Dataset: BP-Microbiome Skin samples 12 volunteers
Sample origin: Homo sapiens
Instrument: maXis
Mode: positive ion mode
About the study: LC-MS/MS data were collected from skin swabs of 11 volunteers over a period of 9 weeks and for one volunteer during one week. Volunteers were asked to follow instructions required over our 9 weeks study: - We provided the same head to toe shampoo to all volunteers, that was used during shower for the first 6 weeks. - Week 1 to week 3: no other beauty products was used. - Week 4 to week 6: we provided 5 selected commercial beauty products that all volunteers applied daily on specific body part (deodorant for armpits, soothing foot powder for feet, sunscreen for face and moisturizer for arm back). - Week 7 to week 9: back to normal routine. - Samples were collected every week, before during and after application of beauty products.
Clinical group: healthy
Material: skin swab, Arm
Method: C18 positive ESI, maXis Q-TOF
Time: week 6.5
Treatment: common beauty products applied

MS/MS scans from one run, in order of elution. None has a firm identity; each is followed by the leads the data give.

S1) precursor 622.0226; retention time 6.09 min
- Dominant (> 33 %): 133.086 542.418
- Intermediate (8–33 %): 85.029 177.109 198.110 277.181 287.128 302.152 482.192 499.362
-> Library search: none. Formula: undetermined. Low-mass fragments fit 85.029 C4H5O2+.

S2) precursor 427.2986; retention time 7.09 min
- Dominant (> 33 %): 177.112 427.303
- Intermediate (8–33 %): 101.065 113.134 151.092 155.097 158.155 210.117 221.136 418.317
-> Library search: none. Formula: undetermined. Low-mass fragments fit 158.155 C9H20NO+, 113.134 C8H17+.

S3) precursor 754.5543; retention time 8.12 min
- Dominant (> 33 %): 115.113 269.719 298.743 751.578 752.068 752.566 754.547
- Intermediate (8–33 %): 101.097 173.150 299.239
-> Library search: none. Formula: undetermined.
